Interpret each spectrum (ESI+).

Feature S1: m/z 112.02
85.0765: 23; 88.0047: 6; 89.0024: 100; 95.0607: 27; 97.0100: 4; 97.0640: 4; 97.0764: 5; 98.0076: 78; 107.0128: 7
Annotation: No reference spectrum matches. No formula scored well. Retention time: 11.8 min.

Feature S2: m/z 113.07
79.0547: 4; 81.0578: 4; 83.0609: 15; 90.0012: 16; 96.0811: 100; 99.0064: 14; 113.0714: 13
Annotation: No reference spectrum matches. No formula scored well. Small ions: 83.0609 C4H7N2+. Retention time: 11.7 min.

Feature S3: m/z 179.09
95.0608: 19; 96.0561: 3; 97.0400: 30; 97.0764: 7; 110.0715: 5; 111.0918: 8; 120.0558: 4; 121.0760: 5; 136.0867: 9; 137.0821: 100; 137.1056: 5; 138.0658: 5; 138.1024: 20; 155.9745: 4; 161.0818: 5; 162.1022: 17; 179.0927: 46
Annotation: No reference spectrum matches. No formula scored well. Small ions: 111.0918 C6H11N2+, 97.0764 C5H9N2+, 97.0400 C4H5N2O+, 95.0608 C5H7N2+. Retention time: 11.8 min.

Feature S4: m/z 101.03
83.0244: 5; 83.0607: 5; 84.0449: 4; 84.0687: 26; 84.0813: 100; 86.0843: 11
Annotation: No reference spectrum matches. No formula scored well. Retention time: 11.8 min.

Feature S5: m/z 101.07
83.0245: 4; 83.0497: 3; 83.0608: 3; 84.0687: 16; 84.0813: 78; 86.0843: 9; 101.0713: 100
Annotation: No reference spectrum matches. No formula scored well. Retention time: 11.8 min.

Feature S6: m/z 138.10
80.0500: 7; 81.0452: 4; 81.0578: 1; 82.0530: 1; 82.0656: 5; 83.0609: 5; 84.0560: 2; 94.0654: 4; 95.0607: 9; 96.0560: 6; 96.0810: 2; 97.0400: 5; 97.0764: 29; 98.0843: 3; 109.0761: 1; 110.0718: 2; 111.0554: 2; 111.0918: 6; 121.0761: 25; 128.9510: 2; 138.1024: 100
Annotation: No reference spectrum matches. No formula scored well. Retention time: 11.8 min.

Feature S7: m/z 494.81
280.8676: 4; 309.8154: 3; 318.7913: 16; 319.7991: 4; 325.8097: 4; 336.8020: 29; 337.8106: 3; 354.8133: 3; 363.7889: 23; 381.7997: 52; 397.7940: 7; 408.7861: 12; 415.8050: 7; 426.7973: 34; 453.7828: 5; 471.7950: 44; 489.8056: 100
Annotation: Reads as inorganic or metal-containing ion. Estimated probability 0.80. Retention time: 11.8 min.

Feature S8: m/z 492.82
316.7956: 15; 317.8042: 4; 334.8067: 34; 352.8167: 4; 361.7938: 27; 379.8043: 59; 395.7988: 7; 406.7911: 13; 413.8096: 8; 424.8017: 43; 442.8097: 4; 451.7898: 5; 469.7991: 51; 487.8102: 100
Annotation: Reads as inorganic or metal-containing ion. Estimated probability 0.80. Retention time: 11.8 min.

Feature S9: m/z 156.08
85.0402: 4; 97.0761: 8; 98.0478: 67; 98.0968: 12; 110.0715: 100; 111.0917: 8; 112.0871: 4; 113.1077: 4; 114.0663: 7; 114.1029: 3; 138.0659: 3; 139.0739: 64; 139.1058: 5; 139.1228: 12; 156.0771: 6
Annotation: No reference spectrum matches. No formula scored well. Retention time: 11.8 min.

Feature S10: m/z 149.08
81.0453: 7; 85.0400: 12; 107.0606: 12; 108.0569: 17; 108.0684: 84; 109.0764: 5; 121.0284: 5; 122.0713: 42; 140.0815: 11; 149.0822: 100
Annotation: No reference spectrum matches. No formula scored well. Small ions: 81.0453 C4H5N2+. Retention time: 11.7 min.

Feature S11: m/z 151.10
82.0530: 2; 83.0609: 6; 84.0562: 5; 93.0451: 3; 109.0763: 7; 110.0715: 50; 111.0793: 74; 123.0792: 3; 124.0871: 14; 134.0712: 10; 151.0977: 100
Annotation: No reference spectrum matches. No formula scored well. Small ions: 109.0763 C6H9N2+, 83.0609 C4H7N2+. Retention time: 11.7 min.

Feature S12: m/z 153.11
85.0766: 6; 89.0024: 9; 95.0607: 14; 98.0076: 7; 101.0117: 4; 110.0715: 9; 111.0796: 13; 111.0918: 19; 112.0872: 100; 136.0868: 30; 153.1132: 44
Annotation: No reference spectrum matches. No formula scored well. Small ions: 85.0766 C4H9N2+. Retention time: 11.8 min.

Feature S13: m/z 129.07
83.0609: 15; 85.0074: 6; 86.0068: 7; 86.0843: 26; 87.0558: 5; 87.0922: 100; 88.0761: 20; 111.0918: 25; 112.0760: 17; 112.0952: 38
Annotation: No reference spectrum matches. No formula scored well. Retention time: 11.8 min.

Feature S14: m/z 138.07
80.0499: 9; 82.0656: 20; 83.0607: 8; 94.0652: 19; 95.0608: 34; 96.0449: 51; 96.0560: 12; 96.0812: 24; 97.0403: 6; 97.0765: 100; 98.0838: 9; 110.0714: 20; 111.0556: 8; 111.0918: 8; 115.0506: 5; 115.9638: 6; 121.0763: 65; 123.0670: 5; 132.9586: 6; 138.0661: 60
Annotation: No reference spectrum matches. No formula scored well. Retention time: 11.9 min.

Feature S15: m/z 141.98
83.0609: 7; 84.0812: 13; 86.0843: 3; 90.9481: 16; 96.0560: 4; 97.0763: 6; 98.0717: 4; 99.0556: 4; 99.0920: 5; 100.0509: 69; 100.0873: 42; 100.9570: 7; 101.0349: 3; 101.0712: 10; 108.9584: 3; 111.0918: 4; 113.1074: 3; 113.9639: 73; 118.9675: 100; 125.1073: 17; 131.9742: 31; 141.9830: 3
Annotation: Reads as inorganic or metal-containing ion. This scan alone may not settle the call. Estimated probability 0.73. Retention time: 11.8 min.

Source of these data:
Organism: Homo sapiens
Mass spectrometer: Q Exactive
Method: Q Exactive
Material: feces
Title: AMG SeedGrant
MassIVE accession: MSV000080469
